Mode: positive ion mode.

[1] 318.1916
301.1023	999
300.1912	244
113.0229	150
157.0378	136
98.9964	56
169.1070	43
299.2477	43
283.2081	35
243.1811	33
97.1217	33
Composition C15H28NO6+; not identified further. A better scan would help confirm this. Some main peaks are unassigned, so the spectrum may be mixed. Observed at 225 s.

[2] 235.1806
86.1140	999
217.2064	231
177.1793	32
Ion formula probably C14H23N2O+. A better scan would help confirm this. Some main peaks are unassigned, so the spectrum may be mixed. Observed at 263 s.

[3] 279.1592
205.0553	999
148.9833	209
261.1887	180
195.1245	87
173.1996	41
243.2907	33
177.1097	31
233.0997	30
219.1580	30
Composition C16H23O4+; not identified further. A better scan would help confirm this. Some main peaks are unassigned, so the spectrum may be mixed. Observed at 220 s.

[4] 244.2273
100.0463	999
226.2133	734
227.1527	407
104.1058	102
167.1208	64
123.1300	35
Composition C14H30NO2+; not identified further. A better scan would help confirm this. Observed at 243 s.

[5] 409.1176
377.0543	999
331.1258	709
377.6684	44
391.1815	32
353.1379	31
Likely metal adduct ion. A better scan would help confirm this. Observed at 258 s.

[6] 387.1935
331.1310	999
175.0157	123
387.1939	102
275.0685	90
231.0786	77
Neutral losses: C4H8 to 331.1310. Formula candidates: C19H32O6P+ 0.20. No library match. Observed at 245 s.

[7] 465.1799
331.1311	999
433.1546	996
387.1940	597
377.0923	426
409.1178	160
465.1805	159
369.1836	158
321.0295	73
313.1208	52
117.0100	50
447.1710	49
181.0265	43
Neutral losses: CH4O to 433.1546, C4H8 to 409.1178. Formula candidates: C20H35O8P2+ 0.74. If right, neutral C20H34O8P2, [M+H]+. Assuming C20H35O8P2+: main product ions: 447.1710 C20H33O7P2+, 433.1546 C19H31O7P2+, 409.1178 C16H27O8P2+, 377.0923 C15H23O7P2+, 369.1836 C19H30O5P+, 321.0295 C11H15O7P2+, 313.1208 C15H22O5P+, 181.0265 C5H10O5P+. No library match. Observed at 250 s.

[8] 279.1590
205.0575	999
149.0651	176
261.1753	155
Composition C16H23O4+; not identified further. A better scan would help confirm this. Some main peaks are unassigned, so the spectrum may be mixed. Observed at 251 s.

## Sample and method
Organism: Homo sapiens
Instrument: LTQ Velos ETD
Method: lipidomics LC-MS/MS positive mode
Clinical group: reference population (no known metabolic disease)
Material: cerebrospinal fluid
Data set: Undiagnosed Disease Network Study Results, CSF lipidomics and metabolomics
